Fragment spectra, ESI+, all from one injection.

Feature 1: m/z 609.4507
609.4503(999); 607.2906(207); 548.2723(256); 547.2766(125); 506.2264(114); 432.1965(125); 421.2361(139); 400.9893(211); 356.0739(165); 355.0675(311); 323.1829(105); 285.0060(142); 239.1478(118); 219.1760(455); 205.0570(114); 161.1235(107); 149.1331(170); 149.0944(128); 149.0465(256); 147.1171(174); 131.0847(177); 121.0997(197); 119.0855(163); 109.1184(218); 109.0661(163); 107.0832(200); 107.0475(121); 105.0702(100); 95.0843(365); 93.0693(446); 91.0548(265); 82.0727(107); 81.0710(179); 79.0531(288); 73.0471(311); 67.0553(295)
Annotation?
Low-mass fragments fit 131.0847 C10H11+, 119.0855 C9H11+, 93.0693 C7H9+. No formula scored well. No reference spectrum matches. Retention 1591 s.

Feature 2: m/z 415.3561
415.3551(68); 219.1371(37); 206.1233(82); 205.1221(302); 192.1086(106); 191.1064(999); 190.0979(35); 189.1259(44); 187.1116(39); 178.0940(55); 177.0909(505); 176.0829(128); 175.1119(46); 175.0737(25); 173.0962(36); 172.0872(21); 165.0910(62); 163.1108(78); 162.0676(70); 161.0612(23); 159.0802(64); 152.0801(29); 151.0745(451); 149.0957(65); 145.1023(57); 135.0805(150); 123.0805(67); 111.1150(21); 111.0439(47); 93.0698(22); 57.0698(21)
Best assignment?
Best ion formula, uncertain: C28H47O2+. Retention 1592 s.
Candidates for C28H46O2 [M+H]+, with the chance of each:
  CC(=CCC1=CC(=O)C(C)=C(C)C1=O)CCCC(C)CCCC(C)CCCC(C)C: 0.16
  CC(C)=CCCC(C)CCCC(C)CCCC1(C)CCc2cc(O)c(C)c(C)c2O1: 0.08
  something else: 0.76
Peak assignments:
  m/z 415.3551 C28H47O2+ (precursor)
  m/z 205.1221 C13H17O2+
  m/z 191.1064 C12H15O2+
  m/z 189.1259 C13H17O+
  m/z 177.0909 C11H13O2+
  m/z 176.0829 C11H12O2+•
  m/z 175.1119 C12H15O+
  m/z 165.0910 C10H13O2+
  m/z 163.1108 C11H15O+
  m/z 159.0802 C11H11O+
  m/z 151.0745 C9H11O2+
  m/z 149.0957 C10H13O+
  m/z 135.0805 C9H11O+
  m/z 123.0805 C8H11O+
  m/z 111.0439 C6H7O2+

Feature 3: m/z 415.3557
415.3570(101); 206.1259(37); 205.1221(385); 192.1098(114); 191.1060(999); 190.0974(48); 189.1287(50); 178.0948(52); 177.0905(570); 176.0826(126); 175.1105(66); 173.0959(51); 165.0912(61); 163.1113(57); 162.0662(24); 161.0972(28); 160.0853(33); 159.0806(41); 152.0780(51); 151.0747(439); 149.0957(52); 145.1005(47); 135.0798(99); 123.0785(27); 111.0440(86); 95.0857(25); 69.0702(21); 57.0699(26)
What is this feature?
Best ion formula, uncertain: C28H47O2+. Retention 1592 s.
Candidates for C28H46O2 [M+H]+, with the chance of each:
  CC(=CCC1=CC(=O)C(C)=C(C)C1=O)CCCC(C)CCCC(C)CCCC(C)C: 0.16
  CC(C)=CCCC(C)CCCC(C)CCCC1(C)CCc2cc(O)c(C)c(C)c2O1: 0.08
  something else: 0.76
Peak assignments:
  m/z 415.3570 C28H47O2+ (precursor)
  m/z 205.1221 C13H17O2+
  m/z 191.1060 C12H15O2+
  m/z 177.0905 C11H13O2+
  m/z 176.0826 C11H12O2+•
  m/z 175.1105 C12H15O+
  m/z 173.0959 C12H13O+
  m/z 165.0912 C10H13O2+
  m/z 163.1113 C11H15O+
  m/z 159.0806 C11H11O+
  m/z 151.0747 C9H11O2+
  m/z 149.0957 C10H13O+
  m/z 145.1005 C11H13+
  m/z 135.0798 C9H11O+
  m/z 111.0440 C6H7O2+

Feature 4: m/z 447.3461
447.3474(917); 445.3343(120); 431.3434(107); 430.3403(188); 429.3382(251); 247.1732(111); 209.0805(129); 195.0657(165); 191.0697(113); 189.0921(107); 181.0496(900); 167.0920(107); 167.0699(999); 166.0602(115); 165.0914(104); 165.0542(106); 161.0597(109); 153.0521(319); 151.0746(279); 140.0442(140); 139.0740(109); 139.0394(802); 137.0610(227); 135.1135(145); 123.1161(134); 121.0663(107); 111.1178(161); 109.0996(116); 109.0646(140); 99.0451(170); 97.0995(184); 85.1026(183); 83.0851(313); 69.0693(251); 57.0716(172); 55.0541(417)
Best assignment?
Best ion formula, uncertain: C28H47O4+. Retention 1594 s.
Peak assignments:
  m/z 447.3474 C28H47O4+ (precursor)
  m/z 209.0805 C11H13O4+
  m/z 191.0697 C11H11O3+
  m/z 181.0496 C9H9O4+
  m/z 167.0699 C9H11O3+
  m/z 165.0914 C10H13O2+
  m/z 165.0542 C9H9O3+
  m/z 161.0597 C10H9O2+
  m/z 151.0746 C9H11O2+
  m/z 139.0740 C8H11O2+
  m/z 139.0394 C7H7O3+
  m/z 123.1161 C9H15+
  m/z 109.0646 C7H9O+
  m/z 83.0851 C6H11+
  m/z 69.0693 C5H9+
  m/z 55.0541 C4H7+

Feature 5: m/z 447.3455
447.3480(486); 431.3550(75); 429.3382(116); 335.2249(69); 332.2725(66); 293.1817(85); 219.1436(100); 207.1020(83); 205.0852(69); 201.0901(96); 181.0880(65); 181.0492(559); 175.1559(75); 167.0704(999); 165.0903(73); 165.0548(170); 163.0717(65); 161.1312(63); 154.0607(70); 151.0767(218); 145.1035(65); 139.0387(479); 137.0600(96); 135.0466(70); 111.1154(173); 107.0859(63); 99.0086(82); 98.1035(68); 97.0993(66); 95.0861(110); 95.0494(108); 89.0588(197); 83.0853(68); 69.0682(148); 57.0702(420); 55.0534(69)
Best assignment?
Likely formula C28H46O4 ([M+H]+, ion C28H47O4+). Retention 1594 s.
Candidates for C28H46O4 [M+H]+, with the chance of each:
  Cc1c(O)cc2c(c1C(=O)O)OC(C)(CCCC(C)CCCC(C)CCCC(C)C)CC2: 0.38
  CC(=O)c1c(O)cc2c(c1O)CCC(C)(CCCC(C)CCCC(C)CCCC(C)C)O2: 0.05
  something else: 0.57
Peak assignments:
  m/z 447.3480 C28H47O4+ (precursor)
  m/z 205.0852 C12H13O3+
  m/z 201.0901 C13H13O2+
  m/z 181.0492 C9H9O4+
  m/z 167.0704 C9H11O3+
  m/z 165.0903 C10H13O2+
  m/z 165.0548 C9H9O3+
  m/z 161.1312 C12H17+
  m/z 139.0387 C7H7O3+
  m/z 137.0600 C8H9O2+
  m/z 107.0859 C8H11+
  m/z 95.0861 C7H11+
  m/z 95.0494 C6H7O+
  m/z 83.0853 C6H11+
  m/z 57.0702 C4H9+
  m/z 55.0534 C4H7+

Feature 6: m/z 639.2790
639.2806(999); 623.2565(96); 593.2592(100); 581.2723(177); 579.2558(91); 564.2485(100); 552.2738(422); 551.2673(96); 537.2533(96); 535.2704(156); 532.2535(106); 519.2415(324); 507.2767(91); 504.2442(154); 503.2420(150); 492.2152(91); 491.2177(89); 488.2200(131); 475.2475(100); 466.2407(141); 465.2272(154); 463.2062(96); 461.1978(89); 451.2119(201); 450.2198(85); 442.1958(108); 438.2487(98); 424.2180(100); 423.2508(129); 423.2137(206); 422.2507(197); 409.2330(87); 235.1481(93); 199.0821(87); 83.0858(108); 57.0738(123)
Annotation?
Best ion formula, uncertain: C36H39N4O7+. A better scan would help confirm this. Retention 1597 s.
Peak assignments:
  m/z 639.2806 C36H39N4O7+ (precursor)
  m/z 581.2723 C34H37N4O5+
  m/z 564.2485 C34H34N3O5+
  m/z 552.2738 C35H38NO5+
  m/z 532.2535 C31H36N2O6+•
  m/z 507.2767 C34H37NO3+•
  m/z 492.2152 C32H30NO4+
  m/z 491.2177 C28H31N2O6+
  m/z 488.2200 C33H30NO3+
  m/z 461.1978 C31H27NO3+•
  m/z 451.2119 C28H27N4O2+
  m/z 450.2198 C34H28N+
  m/z 442.1958 C23H28N3O6+
  m/z 235.1481 C18H19+
  m/z 199.0821 C7H11N4O3+
  m/z 83.0858 C6H11+

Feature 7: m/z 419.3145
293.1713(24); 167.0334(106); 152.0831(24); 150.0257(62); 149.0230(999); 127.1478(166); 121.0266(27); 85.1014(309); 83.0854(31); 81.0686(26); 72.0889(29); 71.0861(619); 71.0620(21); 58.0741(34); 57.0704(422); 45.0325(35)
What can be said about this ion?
Low-mass fragments fit 127.1478 C9H19+, 85.1014 C6H13+. No formula scored well. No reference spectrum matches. Retention 1597 s.

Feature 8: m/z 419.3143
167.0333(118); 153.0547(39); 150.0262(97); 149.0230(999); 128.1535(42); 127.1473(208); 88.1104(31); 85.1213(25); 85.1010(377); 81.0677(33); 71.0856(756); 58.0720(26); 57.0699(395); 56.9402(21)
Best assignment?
Formula candidates: C26H43O4+, score 0.89. If right, neutral C26H42O4, [M+H]+. If C26H43O4+: assigned ions: 167.0333 C8H7O4+, 149.0230 C8H5O3+, 127.1473 C9H19+, 85.1010 C6H13+, 71.0856 C5H11+, 57.0699 C4H9+. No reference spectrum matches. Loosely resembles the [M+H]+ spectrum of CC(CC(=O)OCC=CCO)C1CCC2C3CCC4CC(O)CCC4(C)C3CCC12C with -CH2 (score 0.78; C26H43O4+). Retention 1599 s.

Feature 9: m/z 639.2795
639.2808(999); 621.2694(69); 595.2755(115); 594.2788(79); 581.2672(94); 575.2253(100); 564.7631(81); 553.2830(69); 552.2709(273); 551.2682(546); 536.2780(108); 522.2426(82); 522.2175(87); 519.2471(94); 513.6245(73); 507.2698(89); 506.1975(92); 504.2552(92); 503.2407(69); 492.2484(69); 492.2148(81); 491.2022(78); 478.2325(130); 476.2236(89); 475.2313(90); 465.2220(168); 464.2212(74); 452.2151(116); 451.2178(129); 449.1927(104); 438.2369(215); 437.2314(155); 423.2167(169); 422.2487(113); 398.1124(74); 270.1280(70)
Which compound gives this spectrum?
Best ion formula, uncertain: C36H39N4O7+. A better scan would help confirm this. Retention 1600 s.
Peak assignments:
  m/z 639.2808 C36H39N4O7+ (precursor)
  m/z 621.2694 C36H37N4O6+
  m/z 575.2253 C34H31N4O5+
  m/z 536.2780 C35H38NO4+
  m/z 522.2175 C35H28N3O2+
  m/z 519.2471 C30H35N2O6+
  m/z 506.1975 C35H26N2O2+•
  m/z 492.2484 C28H34N3O5+
  m/z 492.2148 C32H30NO4+
  m/z 491.2022 C27H29N3O6+•
  m/z 478.2325 C27H32N3O5+
  m/z 475.2313 C27H31N4O4+
  m/z 464.2212 C31H30NO3+
  m/z 452.2151 C25H30N3O5+
  m/z 451.2178 C21H31N4O7+
  m/z 438.2369 C25H32N3O4+
  m/z 423.2167 C27H27N4O+
  m/z 398.1124 C23H16N3O4+
  m/z 270.1280 C8H20N3O7+

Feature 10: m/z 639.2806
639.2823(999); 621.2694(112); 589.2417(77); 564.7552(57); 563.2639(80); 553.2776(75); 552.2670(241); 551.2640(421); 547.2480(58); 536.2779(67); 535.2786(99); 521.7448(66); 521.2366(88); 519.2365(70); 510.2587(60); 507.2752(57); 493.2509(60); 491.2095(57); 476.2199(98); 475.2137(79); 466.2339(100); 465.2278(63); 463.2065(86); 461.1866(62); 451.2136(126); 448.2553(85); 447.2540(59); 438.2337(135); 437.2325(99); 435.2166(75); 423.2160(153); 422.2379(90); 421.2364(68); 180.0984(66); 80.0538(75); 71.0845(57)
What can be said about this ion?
Best ion formula, uncertain: C36H39N4O7+. A better scan would help confirm this. Retention 1600 s.
Peak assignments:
  m/z 639.2823 C36H39N4O7+ (precursor)
  m/z 621.2694 C36H37N4O6+
  m/z 589.2417 C35H33N4O5+
  m/z 563.2639 C34H35N4O4+
  m/z 553.2776 C33H37N4O4+
  m/z 551.2640 C33H35N4O4+
  m/z 536.2779 C35H38NO4+
  m/z 521.2366 C28H33N4O6+
  m/z 493.2509 C35H31N3+•
  m/z 491.2095 C35H27N2O+
  m/z 476.2199 C32H30NO3+
  m/z 475.2137 C35H27N2+
  m/z 465.2278 C29H29N4O2+
  m/z 461.1866 C33H23N3+•
  m/z 451.2136 C30H29NO3+•
  m/z 437.2325 C28H29N4O+
  m/z 71.0845 C5H11+

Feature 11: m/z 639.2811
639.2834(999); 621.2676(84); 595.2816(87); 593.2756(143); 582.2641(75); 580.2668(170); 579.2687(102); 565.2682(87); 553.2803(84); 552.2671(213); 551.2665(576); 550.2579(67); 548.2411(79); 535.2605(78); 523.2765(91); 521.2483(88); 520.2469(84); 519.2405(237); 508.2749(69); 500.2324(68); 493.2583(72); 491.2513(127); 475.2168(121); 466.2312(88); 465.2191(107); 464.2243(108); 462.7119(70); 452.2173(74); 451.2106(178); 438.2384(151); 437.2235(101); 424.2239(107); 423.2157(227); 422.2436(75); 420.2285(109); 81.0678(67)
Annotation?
Mass differences fit CH2O2 to 593.2756, C3H2O3 to 553.2803. No formula scored well. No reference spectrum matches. Retention 1601 s.

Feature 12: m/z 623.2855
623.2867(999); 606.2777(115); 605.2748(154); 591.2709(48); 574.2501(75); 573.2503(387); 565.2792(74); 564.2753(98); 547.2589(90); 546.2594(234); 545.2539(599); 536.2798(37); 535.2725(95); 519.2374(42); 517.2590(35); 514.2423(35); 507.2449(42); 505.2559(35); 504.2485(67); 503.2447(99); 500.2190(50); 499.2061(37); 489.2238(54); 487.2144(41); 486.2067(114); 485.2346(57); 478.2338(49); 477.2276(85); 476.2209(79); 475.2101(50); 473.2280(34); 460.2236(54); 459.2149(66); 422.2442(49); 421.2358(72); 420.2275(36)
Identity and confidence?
Best ion formula, uncertain: C35H44ClN2O6+. Retention 1606 s.
Candidates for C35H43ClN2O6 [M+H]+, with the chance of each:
  COC1C=CCCCN(C)C(=O)CC(O)(C(=O)O)c2ccc3c(c2)N(CC2CCC21)CC1(CCCc2cc(Cl)ccc21)CO3: 0.06
  COC1C=CC(C)CN(C)C(=O)CC(O)(C(=O)O)c2ccc3c(c2)N(CC2CCC21)CC1(CCCc2cc(Cl)ccc21)CO3: 0.05
  CCC1C(=O)N(C)CCC=CC(O)C2CCC2CN2CC3(CCCc4cc(Cl)ccc43)COc3ccc(cc32)C1(O)C(=O)O: 0.03
  something else: 0.86
Peak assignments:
  m/z 623.2867 C35H44ClN2O6+ (precursor)
  m/z 605.2748 C35H42ClN2O5+
  m/z 573.2503 C34H38ClN2O4+
  m/z 565.2792 C33H42ClN2O4+
  m/z 545.2539 C33H38ClN2O3+
  m/z 519.2374 C31H36ClN2O3+
  m/z 517.2590 C32H38ClN2O2+
  m/z 505.2559 C31H37O6+
  m/z 504.2485 C28H39ClNO5+
  m/z 503.2447 C31H36ClN2O2+
  m/z 500.2190 C28H35ClNO5+
  m/z 489.2238 C30H33O6+
  m/z 487.2144 C30H32ClN2O2+
  m/z 486.2067 C30H31ClN2O2+•
  m/z 485.2346 C31H34ClN2O+
  m/z 478.2338 C26H37ClNO5+
  m/z 477.2276 C29H34ClN2O2+
  m/z 476.2209 C32H30NO3+
  m/z 475.2101 C29H31O6+
  m/z 460.2236 C26H35ClNO4+
  m/z 459.2149 C29H31O5+
  m/z 422.2442 C24H37ClNO3+
  m/z 421.2358 C27H33O4+
  m/z 420.2275 C24H35ClNO3+

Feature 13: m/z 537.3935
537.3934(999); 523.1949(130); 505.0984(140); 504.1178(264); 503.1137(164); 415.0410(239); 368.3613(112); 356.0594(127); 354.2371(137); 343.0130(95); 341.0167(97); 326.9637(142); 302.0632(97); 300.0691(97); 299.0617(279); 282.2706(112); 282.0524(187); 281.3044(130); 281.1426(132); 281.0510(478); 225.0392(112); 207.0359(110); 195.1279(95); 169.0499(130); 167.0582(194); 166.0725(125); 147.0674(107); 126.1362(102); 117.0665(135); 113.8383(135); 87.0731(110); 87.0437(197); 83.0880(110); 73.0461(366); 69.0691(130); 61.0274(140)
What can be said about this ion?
Low-mass fragments fit 169.0499 C9H5N4+, 87.0437 C4H7O2+, 69.0691 C5H9+. No formula scored well. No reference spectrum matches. Retention 1606 s.

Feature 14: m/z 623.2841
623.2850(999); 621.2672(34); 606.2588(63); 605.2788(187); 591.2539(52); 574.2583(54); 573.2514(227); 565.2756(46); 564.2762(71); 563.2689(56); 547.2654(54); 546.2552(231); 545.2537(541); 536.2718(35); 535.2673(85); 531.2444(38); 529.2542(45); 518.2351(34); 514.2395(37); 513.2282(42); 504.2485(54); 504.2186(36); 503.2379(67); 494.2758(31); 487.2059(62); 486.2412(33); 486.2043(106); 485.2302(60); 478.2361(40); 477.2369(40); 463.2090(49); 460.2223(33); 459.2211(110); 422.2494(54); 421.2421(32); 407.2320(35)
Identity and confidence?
Best ion formula, uncertain: C36H39N4O6+. Retention 1607 s.
Peak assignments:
  m/z 623.2850 C36H39N4O6+ (precursor)
  m/z 606.2588 C36H36N3O6+
  m/z 545.2537 C34H33N4O3+
  m/z 535.2673 C33H35N4O3+
  m/z 504.2485 C29H34N3O5+
  m/z 486.2412 C34H32NO2+
  m/z 486.2043 C33H28NO3+
  m/z 485.2302 C31H33O5+
  m/z 478.2361 C32H32NO3+
  m/z 477.2369 C28H33N2O5+
  m/z 463.2090 C28H31O6+
  m/z 459.2211 C23H31N4O6+
  m/z 407.2320 C25H31N2O3+

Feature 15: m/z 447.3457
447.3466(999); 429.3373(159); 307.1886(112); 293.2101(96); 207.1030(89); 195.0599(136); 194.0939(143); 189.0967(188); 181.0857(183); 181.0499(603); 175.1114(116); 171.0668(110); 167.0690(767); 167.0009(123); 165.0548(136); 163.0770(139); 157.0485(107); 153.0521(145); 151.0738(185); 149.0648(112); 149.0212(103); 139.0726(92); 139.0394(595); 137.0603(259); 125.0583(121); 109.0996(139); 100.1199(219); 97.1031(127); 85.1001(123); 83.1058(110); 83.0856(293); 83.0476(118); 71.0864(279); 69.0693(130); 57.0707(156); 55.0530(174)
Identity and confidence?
Best ion formula, uncertain: C28H47O4+. Retention 1607 s.

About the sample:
Source: Nepenthes x ventrata
Mass spectrometer: Bruker Daltonics maXis series
This injection: treatment: untreated (no prey); extract: polar (methanol buffer); time: 72 h; material: leaf blade; method: concentrated injection, positive mode
Dataset: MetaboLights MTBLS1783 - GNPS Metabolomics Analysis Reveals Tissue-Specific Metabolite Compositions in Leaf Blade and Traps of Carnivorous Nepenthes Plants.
